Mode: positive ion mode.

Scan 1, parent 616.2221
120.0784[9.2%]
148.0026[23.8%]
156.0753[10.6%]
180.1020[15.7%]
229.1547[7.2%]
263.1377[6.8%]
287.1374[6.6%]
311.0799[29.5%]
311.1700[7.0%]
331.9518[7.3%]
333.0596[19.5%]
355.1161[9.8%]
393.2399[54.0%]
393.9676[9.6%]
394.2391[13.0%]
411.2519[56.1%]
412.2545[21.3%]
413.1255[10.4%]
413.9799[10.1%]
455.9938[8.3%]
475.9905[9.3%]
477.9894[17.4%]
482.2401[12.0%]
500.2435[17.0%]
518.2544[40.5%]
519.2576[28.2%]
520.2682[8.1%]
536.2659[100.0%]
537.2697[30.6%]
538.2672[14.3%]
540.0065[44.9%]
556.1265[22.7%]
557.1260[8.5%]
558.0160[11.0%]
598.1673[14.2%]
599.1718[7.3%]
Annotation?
C26H43NNaO10S2+; most likely C26H43NO10S2 as [M+Na]+. No structure assigned. Likely class: Steroids and steroid derivatives. (p = 0.92). Retention 230 s.
Peak assignments: 156.0753 C9H11NNa+ | 180.1020 C7H18NO2S+ | 331.9518 C10H6NO8S2+ | 482.2401 C21H40NO9S+ | 518.2544 C26H41NNaO6S+ | 519.2576 C25H43O9S+ | 520.2682 C26H43NNaO6S+

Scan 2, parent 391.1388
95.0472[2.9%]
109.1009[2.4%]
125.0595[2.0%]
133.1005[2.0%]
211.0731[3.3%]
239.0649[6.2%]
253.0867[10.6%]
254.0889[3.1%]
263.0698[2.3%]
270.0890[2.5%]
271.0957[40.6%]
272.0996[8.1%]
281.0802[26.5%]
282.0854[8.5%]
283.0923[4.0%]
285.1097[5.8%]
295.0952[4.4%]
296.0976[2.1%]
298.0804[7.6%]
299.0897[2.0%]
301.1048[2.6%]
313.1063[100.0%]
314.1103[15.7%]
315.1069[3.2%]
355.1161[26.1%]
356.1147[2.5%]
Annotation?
C20H23O8+; most likely C20H22O8 as [M+H]+. No structure assigned. (p = 0.83). Retention 231 s.
Structure candidates for C20H22O8 [M+H]+, most likely first: COc1cc(CCC(=O)O)cc(-c2cc(CCC(=O)O)cc(OC)c2O)c1O, p=0.30 | COc1ccc(-c2c(CCC(=O)O)cc(OC)c(OC)c2OC)c(C(=O)O)c1, p=0.04 | not listed, p=0.66
Peak assignments: 253.0867 C9H17O8+ | 271.0957 C16H15O4+ | 281.0802 C17H13O4+ | 283.0923 C17H15O4+ | 285.1097 C17H17O4+ | 295.0952 C18H15O4+ | 313.1063 C18H17O5+ | 355.1161 C20H19O6+

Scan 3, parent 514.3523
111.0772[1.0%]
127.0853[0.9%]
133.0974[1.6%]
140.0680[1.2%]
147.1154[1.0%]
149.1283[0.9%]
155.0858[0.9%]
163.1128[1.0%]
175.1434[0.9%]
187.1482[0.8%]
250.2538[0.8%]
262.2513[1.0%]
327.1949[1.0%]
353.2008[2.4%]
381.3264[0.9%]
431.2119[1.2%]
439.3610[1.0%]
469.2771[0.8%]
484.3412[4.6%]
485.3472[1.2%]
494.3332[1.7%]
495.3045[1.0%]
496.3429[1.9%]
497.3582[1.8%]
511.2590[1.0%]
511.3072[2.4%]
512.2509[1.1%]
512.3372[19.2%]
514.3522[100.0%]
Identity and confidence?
Tentative composition C31H48NO5+. Another ion of the same compound would help confirm this. Retention 331 s.

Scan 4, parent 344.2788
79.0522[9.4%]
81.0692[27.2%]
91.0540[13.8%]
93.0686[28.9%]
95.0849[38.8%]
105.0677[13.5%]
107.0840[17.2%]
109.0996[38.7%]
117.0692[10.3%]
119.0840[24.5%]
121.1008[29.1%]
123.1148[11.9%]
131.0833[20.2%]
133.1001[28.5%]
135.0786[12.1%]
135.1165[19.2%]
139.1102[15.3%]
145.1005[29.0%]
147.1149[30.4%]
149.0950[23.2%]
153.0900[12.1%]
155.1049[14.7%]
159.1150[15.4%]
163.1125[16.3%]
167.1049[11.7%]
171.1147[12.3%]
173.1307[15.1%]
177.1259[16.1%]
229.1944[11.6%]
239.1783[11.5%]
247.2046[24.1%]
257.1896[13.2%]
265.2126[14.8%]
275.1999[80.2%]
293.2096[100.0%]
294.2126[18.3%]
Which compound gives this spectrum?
Tentative formulas, best first: C19H38NO4+, score 0.48. Fragments with one fitting formula: 135.1165 C10H15+, 133.1001 C10H13+, 121.1008 C9H13+, 117.0692 C9H9+, 95.0849 C7H11+, 91.0540 C7H7+, 81.0692 C6H9+. Retention 272 s.

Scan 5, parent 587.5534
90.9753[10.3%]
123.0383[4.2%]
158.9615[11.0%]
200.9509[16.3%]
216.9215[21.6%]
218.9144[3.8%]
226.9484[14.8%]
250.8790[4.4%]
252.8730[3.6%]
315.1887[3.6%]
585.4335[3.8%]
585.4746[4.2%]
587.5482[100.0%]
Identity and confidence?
Likely inorganic or metal-containing ion. (p = 0.80). Retention 638 s.

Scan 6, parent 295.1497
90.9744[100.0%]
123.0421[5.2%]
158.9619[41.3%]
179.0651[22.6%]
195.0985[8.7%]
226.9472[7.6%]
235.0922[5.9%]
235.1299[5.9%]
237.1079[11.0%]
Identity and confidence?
Tentative composition C23H19+. Possibly formed in the source. Some main peaks are unassigned, so the spectrum may be mixed. Retention 678 s.

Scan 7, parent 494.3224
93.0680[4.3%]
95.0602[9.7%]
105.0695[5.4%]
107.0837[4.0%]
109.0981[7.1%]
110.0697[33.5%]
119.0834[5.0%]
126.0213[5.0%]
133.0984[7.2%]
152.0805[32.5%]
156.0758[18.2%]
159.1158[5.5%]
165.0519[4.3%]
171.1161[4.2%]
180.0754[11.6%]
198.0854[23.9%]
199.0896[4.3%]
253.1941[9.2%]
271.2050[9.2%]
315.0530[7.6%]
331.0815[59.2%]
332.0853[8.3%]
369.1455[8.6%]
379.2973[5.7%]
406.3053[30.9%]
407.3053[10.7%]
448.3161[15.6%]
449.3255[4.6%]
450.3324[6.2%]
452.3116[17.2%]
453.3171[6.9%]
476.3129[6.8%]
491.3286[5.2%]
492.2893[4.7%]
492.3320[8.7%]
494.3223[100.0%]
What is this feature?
Tentative composition C24H49NO7P+. This spectrum alone may not be enough to confirm it. (p = 0.52). Retention 276 s.
Peak assignments: 93.0680 C7H9+ | 105.0695 C8H9+ | 107.0837 C8H11+ | 119.0834 C9H11+ | 133.0984 C10H13+ | 156.0758 C4H15NO3P+ | 159.1158 C12H15+ | 165.0519 C9H9O3+ | 171.1161 C13H15+ | 180.0754 C6H15NO3P+ | 198.0854 C6H17NO4P+ | 253.1941 C19H25+ | 271.2050 C19H27O+ | 406.3053 C21H45NO4P+ | 448.3161 C23H47NO5P+ | 450.3324 C23H49NO5P+ | 452.3116 C22H47NO6P+ | 476.3129 C24H47NO6P+ | 494.3223 C24H49NO7P+ (precursor)

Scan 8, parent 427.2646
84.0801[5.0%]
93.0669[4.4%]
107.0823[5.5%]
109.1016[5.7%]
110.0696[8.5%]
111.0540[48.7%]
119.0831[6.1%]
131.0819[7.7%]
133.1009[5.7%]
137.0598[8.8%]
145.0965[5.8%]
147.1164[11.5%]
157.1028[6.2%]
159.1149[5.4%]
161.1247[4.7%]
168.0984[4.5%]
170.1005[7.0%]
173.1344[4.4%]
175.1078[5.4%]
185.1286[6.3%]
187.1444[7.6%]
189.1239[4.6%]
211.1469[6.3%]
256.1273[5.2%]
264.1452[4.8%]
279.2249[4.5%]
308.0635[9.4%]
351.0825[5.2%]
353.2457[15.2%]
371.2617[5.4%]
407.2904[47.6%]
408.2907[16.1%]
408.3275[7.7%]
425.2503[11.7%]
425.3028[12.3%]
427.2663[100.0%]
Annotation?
Fragments with one fitting formula: 109.1016 C8H13+, 84.0801 C5H10N+. Retention 276 s.

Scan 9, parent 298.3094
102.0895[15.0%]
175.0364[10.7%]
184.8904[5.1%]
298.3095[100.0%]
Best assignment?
C19H40NO+; most likely C19H39NO as [M+H]+. No structure assigned. Retention 518 s.

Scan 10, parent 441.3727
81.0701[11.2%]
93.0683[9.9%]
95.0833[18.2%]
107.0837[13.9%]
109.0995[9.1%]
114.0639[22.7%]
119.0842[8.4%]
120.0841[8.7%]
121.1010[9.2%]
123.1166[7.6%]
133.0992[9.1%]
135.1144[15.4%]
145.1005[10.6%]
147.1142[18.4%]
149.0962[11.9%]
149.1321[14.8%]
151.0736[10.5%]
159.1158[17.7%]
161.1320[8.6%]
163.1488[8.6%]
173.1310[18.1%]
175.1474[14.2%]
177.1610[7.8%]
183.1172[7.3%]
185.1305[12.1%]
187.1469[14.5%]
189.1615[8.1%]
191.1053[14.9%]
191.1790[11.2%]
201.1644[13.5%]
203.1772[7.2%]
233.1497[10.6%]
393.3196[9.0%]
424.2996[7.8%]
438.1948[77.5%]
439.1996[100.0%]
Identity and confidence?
Tentative composition C30H49O2+. (p = 0.80). Retention 341 s.
Peak assignments: 81.0701 C6H9+ | 93.0683 C7H9+ | 95.0833 C7H11+ | 107.0837 C8H11+ | 109.0995 C8H13+ | 119.0842 C9H11+ | 121.1010 C9H13+ | 123.1166 C9H15+ | 133.0992 C10H13+ | 135.1144 C10H15+ | 145.1005 C11H13+ | 147.1142 C11H15+ | 149.1321 C11H17+ | 151.0736 C9H11O2+ | 159.1158 C12H15+ | 161.1320 C12H17+ | 173.1310 C13H17+ | 175.1474 C13H19+ | 177.1610 C13H21+ | 185.1305 C14H17+ | 187.1469 C14H19+ | 189.1615 C14H21+ | 191.1053 C12H15O2+ | 191.1790 C14H23+ | 203.1772 C15H23+ | 233.1497 C15H21O2+

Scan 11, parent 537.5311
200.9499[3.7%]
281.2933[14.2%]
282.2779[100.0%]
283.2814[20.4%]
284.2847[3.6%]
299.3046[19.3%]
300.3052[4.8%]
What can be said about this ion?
Tentatively N-[2-(hexadecanoylamino)ethyl]hexadecanamide, CCCCCCCCCCCCCCCC(=O)NCCNC(=O)CCCCCCCCCCCCCCC or a related isomer (C34H68N2O2, [M+H]+). Likely class: Fatty Acyls. (p = 0.68). Retention 680 s.
Structure candidates for C34H68N2O2 [M+H]+, most likely first: N-[2-(hexadecanoylamino)ethyl]hexadecanamide, CCCCCCCCCCCCCCCC(=O)NCCNC(=O)CCCCCCCCCCCCCCC, p=0.68 | not listed, p=0.32
Peak assignments: 281.2933 C18H37N2+ | 282.2779 C18H36NO+ | 299.3046 C18H39N2O+

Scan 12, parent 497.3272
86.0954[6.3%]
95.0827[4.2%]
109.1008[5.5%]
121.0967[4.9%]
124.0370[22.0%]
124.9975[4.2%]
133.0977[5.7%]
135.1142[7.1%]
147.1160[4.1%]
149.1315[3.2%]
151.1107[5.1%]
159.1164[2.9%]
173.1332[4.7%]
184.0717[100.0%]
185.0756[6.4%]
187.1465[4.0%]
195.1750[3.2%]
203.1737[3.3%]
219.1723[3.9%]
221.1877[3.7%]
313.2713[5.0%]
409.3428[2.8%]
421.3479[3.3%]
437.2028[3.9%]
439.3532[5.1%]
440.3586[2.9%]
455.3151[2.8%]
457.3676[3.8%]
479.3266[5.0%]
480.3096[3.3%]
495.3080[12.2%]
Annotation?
Fragments with one fitting formula: 109.1008 C8H13+, 86.0954 C5H12N+. Retention 386 s.

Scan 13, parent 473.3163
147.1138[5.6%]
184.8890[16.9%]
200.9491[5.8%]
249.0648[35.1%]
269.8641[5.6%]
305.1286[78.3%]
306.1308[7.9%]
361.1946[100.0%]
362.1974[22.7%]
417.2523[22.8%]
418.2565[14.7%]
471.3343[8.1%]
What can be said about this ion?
C29H46O3P+; most likely C29H45O3P as [M+H]+. No structure assigned. Likely class: Benzene and substituted derivatives. (p = 0.93). Retention 543 s.
Structure candidates for C29H45O3P [M+H]+, most likely first: CC(C)(C)c1ccc(OP(C)(=O)Oc2ccc(C(C)(C)C)cc2C(C)(C)C)c(C(C)(C)C)c1, p=0.25 | bis(2,4-ditert-butylphenyl) methyl phosphite, COP(Oc1ccc(C(C)(C)C)cc1C(C)(C)C)Oc1ccc(C(C)(C)C)cc1C(C)(C)C, p=0.14 | Cc1cc(C(C)(C)C)c(OP(O)Oc2ccc(C(C)(C)C)cc2C(C)(C)C)c(C(C)(C)C)c1, p=0.11 | not listed, p=0.50
Peak assignments: 147.1138 C11H15+ | 305.1286 C17H22O3P+ | 417.2523 C25H38O3P+

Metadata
Source: Mus musculus
Acquired on: maXis
Sample: time: day 15; sex: male; material: feces; method: C18 reverse phase, positive ESI, Bruker maXis Impact; treatment: Salmonella infection; extract: 50% methanol; health: healthy
Project: SEED - Mouse Fecal Samples
